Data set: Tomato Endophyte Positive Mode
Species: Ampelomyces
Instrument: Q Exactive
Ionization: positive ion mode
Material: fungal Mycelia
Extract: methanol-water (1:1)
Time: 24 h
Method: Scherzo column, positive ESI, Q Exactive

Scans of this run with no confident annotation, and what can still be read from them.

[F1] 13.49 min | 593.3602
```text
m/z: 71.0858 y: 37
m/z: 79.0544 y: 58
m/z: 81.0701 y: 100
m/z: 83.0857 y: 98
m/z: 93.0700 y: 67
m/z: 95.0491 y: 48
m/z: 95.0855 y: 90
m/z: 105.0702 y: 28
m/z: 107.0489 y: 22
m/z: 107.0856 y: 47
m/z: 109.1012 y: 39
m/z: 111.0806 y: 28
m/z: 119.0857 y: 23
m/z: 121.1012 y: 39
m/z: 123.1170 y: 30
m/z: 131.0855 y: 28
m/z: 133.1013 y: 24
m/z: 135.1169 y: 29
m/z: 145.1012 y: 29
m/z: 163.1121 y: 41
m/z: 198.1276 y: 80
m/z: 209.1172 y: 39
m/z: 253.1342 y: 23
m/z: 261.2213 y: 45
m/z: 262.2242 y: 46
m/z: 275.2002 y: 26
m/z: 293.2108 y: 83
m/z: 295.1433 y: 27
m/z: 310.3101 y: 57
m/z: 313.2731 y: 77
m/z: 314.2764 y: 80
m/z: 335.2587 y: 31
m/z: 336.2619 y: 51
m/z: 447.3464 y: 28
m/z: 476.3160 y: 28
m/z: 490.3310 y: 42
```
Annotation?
By mass alone: 163.1121 C11H15O+, 145.1012 C11H13+, 135.1169 C10H15+, 133.1013 C10H13+, 131.0855 C10H11+, 123.1170 C9H15+, 121.1012 C9H13+, 119.0857 C9H11+, 111.0806 C7H11O+, 109.1012 C8H13+, 107.0856 C8H11+, 105.0702 C8H9+, 95.0855 C7H11+, 95.0491 C6H7O+, 93.0700 C7H9+, 83.0857 C6H11+, 81.0701 C6H9+, 79.0544 C6H7+, 71.0858 C5H11+. No formula scored well. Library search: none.

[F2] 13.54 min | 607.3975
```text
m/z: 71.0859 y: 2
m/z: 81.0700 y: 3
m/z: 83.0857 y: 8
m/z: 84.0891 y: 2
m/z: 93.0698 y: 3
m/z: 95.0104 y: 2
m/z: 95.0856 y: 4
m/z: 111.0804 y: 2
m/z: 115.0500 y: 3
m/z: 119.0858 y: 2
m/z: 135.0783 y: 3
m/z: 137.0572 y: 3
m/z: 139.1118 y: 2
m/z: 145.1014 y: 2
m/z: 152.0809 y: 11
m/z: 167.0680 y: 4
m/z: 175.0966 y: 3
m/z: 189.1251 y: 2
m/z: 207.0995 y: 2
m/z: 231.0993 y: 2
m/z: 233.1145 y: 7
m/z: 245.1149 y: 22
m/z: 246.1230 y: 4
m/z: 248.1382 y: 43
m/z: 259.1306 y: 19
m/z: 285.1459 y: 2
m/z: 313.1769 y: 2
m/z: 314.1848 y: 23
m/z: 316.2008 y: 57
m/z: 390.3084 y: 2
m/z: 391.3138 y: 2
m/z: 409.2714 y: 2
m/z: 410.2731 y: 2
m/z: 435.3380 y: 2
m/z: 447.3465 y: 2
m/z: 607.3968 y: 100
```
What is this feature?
Ion formula probably C36H56NaO6+.
Annotated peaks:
81.0700 C6H9+
83.0857 C6H11+
93.0698 C7H9+
95.0856 C7H11+
135.0783 C7H12NaO+
137.0572 C6H10NaO2+
167.0680 C7H12NaO3+
175.0966 C8H15O4+
233.1145 C12H18NaO3+
245.1149 C13H18NaO3+
259.1306 C14H20NaO3+
285.1459 C16H22NaO3+
314.1848 C18H27NaO3+•
316.2008 C18H29NaO3+•
607.3968 precursor

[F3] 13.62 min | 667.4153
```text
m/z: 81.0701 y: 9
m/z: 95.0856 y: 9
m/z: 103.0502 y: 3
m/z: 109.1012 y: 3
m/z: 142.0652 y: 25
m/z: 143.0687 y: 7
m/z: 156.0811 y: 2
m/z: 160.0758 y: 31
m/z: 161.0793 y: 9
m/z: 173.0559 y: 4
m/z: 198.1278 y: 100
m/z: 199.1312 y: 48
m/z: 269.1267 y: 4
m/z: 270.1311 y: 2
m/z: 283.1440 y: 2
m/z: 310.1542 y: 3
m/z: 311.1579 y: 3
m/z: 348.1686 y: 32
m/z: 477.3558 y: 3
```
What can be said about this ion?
By mass alone: 142.0652 C10H8N+, 95.0856 C7H11+, 81.0701 C6H9+. No formula scored well. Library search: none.

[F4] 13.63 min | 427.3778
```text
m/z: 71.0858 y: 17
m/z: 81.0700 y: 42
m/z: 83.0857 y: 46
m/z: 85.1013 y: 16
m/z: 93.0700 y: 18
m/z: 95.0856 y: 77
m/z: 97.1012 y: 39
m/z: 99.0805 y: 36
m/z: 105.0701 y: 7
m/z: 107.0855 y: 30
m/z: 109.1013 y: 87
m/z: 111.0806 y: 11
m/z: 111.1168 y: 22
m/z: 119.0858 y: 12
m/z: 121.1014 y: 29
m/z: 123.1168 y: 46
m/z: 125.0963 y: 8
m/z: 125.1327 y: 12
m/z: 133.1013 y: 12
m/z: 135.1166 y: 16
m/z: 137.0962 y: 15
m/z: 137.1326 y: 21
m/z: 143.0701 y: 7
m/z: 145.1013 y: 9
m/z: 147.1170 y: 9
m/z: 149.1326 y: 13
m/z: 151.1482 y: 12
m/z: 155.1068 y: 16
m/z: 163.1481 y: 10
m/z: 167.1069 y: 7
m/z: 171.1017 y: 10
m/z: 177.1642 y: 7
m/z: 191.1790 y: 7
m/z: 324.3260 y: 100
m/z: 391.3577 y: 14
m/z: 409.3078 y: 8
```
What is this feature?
Losses from the precursor: 2 H2O to 391.3577. By mass alone: 171.1017 C9H15O3+, 163.1481 C12H19+, 155.1068 C9H15O2+, 151.1482 C11H19+, 149.1326 C11H17+, 147.1170 C11H15+, 145.1013 C11H13+, 137.1326 C10H17+, 137.0962 C9H13O+, 135.1166 C10H15+, 133.1013 C10H13+, 125.1327 C9H17+, 125.0963 C8H13O+, 123.1168 C9H15+, 121.1014 C9H13+, 119.0858 C9H11+, 111.1168 C8H15+, 111.0806 C7H11O+, 109.1013 C8H13+, 107.0855 C8H11+, 105.0701 C8H9+, 99.0805 C6H11O+, 97.1012 C7H13+, 95.0856 C7H11+, 93.0700 C7H9+, 85.1013 C6H13+, 83.0857 C6H11+, 81.0700 C6H9+, 71.0858 C5H11+. No formula scored well. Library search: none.

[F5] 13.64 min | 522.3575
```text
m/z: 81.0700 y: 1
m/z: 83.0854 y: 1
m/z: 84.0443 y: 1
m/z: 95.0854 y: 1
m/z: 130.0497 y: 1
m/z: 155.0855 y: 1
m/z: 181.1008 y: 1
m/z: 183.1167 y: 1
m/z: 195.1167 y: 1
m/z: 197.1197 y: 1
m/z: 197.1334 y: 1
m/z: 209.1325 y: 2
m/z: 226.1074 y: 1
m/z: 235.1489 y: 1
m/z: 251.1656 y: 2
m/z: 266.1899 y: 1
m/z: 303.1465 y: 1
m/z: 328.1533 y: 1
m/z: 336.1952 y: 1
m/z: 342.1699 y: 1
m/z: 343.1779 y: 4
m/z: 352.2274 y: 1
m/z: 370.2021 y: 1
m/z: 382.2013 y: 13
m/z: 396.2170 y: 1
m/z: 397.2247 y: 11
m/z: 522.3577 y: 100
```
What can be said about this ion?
Tentative formulas, best first: C33H48NO4+, score 0.80. Assuming C33H48NO4+: main product ions: 396.2170 C24H30NO4+, 382.2013 C23H28NO4+, 370.2021 C22H28NO4+, 352.2274 C23H30NO2+, 342.1699 C20H24NO4+, 336.1952 C22H26NO2+, 328.1533 C19H22NO4+, 266.1899 C19H24N+, 235.1489 C18H19+, 226.1074 C11H16NO4+, 209.1325 C16H17+, 197.1334 C15H17+, 195.1167 C15H15+, 183.1167 C14H15+, 181.1008 C14H13+, 155.0855 C12H11+, 130.0497 C5H8NO3+, 95.0854 C7H11+, 84.0443 C4H6NO+, 83.0854 C6H11+, 81.0700 C6H9+. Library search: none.

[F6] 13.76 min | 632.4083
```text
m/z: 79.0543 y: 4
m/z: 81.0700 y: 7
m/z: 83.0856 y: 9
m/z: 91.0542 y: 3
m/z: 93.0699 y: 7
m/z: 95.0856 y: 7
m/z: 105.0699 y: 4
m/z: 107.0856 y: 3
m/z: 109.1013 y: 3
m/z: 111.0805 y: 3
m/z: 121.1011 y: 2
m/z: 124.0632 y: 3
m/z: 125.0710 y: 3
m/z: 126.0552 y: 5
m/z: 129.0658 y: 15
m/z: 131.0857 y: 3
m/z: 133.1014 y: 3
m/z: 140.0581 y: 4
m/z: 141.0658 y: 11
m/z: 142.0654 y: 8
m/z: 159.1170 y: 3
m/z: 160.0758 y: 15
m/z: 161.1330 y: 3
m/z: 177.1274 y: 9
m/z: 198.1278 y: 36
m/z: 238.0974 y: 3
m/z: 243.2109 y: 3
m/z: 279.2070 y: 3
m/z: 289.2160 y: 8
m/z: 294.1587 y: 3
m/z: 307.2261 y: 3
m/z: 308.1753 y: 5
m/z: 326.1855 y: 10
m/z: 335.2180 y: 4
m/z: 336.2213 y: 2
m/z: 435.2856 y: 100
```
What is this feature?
By mass alone: 142.0654 C10H8N+, 141.0658 C6H9N2O2+, 129.0658 C5H9N2O2+, 126.0552 C6H8NO2+, 95.0856 C7H11+, 93.0699 C7H9+, 83.0856 C6H11+, 81.0700 C6H9+. No formula scored well. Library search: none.

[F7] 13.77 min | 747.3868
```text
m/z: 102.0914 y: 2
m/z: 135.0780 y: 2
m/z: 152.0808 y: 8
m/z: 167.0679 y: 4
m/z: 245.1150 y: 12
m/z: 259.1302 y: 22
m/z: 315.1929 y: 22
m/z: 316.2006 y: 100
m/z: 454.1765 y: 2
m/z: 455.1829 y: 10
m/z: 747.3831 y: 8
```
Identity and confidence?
Tentative formulas, best first: C45H56NaO8+, score 0.26. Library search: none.

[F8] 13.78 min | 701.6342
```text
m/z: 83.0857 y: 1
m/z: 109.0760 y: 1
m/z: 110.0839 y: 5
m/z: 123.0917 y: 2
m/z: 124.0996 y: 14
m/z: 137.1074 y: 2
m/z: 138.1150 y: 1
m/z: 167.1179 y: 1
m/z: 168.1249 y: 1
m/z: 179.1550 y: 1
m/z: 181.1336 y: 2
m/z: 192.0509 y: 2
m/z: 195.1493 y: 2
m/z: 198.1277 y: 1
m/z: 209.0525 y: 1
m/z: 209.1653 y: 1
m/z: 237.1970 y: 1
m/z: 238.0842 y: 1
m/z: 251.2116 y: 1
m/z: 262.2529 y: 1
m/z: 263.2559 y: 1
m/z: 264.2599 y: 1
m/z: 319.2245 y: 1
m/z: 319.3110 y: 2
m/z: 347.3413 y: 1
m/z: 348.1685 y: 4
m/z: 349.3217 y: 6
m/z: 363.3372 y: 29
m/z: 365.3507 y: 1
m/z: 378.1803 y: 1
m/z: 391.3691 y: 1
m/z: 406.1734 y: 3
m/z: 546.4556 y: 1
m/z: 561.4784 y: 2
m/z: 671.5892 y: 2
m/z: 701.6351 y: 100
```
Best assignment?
By mass alone: 137.1074 C8H13N2+, 123.0917 C7H11N2+. No formula scored well. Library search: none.

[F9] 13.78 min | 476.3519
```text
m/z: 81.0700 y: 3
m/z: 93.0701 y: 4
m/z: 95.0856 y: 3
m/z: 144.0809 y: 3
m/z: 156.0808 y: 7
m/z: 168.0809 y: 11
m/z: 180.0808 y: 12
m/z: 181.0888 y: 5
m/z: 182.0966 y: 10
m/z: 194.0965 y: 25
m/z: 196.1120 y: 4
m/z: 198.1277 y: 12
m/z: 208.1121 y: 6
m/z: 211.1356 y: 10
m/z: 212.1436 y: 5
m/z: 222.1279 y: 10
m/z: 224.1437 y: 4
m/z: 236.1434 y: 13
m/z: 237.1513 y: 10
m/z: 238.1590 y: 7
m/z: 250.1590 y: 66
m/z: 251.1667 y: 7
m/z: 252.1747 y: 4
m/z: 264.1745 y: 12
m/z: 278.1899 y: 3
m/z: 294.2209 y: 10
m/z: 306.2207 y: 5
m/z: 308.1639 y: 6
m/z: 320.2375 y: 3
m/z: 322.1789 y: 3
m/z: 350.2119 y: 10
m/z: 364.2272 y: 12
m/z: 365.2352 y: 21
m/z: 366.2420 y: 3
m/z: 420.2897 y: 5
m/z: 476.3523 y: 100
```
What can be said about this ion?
Tentative formulas, best first: C32H46NO2+, score 0.85. Assuming C32H46NO2+: assigned ions: 420.2897 C28H38NO2+, 366.2420 C24H32NO2+, 364.2272 C24H30NO2+, 350.2119 C23H28NO2+, 322.1789 C21H24NO2+, 320.2375 C23H30N+, 308.1639 C20H22NO2+, 306.2207 C22H28N+, 294.2209 C21H28N+, 278.1899 C20H24N+, 264.1745 C19H22N+, 252.1747 C18H22N+, 250.1590 C18H20N+, 238.1590 C17H20N+, 236.1434 C17H18N+, 224.1437 C16H18N+, 222.1279 C16H16N+, 212.1436 C15H18N+, 208.1121 C15H14N+, 198.1277 C14H16N+, 196.1120 C14H14N+, 194.0965 C14H12N+, 182.0966 C13H12N+, 180.0808 C13H10N+, 168.0809 C12H10N+, 156.0808 C11H10N+, 144.0809 C10H10N+, 95.0856 C7H11+, 93.0701 C7H9+, 81.0700 C6H9+. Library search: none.

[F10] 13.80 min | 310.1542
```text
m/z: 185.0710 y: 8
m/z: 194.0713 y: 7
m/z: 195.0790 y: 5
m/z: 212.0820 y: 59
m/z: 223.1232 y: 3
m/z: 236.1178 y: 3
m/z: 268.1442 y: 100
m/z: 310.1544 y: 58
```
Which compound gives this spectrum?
C18H20N3O2+; most likely C18H19N3O2 as [M+H]+. No structure assigned.
Annotated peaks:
185.0710 C11H9N2O+
194.0713 C12H8N3+
212.0820 C12H10N3O+ (loss of C6H10O)
268.1442 C16H18N3O+ (loss of C2H2O)
310.1544 precursor

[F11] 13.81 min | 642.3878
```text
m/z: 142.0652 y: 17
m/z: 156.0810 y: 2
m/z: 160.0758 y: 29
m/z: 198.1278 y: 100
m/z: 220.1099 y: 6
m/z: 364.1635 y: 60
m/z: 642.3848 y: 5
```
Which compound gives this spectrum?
By mass alone: 142.0652 C10H8N+. Tentative formulas, best first: C37H53N3NaO5+, score 0.10. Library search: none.

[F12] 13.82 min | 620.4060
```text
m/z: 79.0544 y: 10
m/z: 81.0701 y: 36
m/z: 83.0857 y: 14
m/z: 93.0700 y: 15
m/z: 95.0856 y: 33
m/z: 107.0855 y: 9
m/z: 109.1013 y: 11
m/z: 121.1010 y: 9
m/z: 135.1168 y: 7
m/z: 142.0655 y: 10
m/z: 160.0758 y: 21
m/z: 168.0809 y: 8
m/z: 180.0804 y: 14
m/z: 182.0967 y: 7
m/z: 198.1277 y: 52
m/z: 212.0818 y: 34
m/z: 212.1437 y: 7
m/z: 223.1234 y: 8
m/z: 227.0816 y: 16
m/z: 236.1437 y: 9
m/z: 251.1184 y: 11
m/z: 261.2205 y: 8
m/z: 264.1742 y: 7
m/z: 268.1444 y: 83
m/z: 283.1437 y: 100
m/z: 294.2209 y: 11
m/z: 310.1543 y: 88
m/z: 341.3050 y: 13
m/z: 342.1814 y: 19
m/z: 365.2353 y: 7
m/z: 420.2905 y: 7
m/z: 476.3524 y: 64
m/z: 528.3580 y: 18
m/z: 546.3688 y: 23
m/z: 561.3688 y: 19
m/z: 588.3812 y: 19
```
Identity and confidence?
Ion formula probably C37H54N3O5+.
Annotated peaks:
79.0544 C6H7+
81.0701 C6H9+
83.0857 C6H11+
93.0700 C7H9+
95.0856 C7H11+
107.0855 C8H11+
109.1013 C8H13+
121.1010 C9H13+
135.1168 C10H15+
142.0655 C10H8N+
160.0758 C10H10NO+
168.0809 C12H10N+
180.0804 C13H10N+
182.0967 C13H12N+
198.1277 C14H16N+
212.0818 C12H10N3O+
212.1437 C15H18N+
223.1234 C15H15N2+
227.0816 C13H11N2O2+
236.1437 C17H18N+
251.1184 C16H15N2O+
261.2205 C18H29O+
264.1742 C19H22N+
268.1444 C16H18N3O+
283.1437 C17H19N2O2+
294.2209 C21H28N+
310.1543 C18H20N3O2+
341.3050 C21H41O3+
342.1814 C19H24N3O3+
420.2905 C28H38NO2+
476.3524 C32H46NO2+
528.3580 C34H46N3O2+ (loss of C3H8O3)
546.3688 C34H48N3O3+ (loss of C3H6O2)
561.3688 C35H49N2O4+ (loss of C2H5NO)
588.3812 C36H50N3O4+ (loss of CH4O)

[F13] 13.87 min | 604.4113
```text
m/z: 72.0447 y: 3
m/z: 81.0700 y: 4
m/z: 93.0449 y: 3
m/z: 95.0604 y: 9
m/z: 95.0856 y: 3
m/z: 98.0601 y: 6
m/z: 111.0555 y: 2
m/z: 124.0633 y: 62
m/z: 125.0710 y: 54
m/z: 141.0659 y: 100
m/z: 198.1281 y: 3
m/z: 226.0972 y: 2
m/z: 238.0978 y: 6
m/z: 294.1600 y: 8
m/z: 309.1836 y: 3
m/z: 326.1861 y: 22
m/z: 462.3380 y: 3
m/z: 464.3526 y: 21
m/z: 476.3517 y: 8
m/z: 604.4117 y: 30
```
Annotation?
Ion formula probably C37H54N3O4+.
Annotated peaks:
81.0700 C6H9+
95.0604 C5H7N2+
98.0601 C5H8NO+
124.0633 C6H8N2O+•
125.0710 C6H9N2O+
141.0659 C6H9N2O2+
238.0978 C14H12N3O+
294.1600 C18H20N3O+
326.1861 C19H24N3O2+
464.3526 C31H46NO2+
476.3517 C32H46NO2+
604.4117 precursor

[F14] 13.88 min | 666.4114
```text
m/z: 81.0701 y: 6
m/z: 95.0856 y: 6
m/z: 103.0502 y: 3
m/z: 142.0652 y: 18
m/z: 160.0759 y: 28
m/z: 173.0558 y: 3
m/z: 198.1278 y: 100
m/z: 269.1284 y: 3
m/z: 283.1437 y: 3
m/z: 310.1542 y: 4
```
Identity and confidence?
By mass alone: 142.0652 C10H8N+, 95.0856 C7H11+, 81.0701 C6H9+. Tentative formulas, best first: C38H56N3O7+, score 0.09. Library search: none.

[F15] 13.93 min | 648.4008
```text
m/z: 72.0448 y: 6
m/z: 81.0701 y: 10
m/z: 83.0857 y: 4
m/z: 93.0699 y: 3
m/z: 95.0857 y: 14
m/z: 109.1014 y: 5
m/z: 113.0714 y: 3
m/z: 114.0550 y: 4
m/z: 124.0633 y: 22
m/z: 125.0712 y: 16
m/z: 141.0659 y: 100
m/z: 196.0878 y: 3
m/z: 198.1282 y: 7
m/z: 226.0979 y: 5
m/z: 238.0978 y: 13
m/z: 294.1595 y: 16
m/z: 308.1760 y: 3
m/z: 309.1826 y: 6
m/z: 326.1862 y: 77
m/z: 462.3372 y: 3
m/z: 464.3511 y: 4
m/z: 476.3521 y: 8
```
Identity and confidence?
By mass alone: 141.0659 C6H9N2O2+, 125.0712 C6H9N2O+, 109.1014 C8H13+, 95.0857 C7H11+, 81.0701 C6H9+, 72.0448 C3H6NO+. Tentative formulas, best first: C38H54N3O6+, score 0.10. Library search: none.
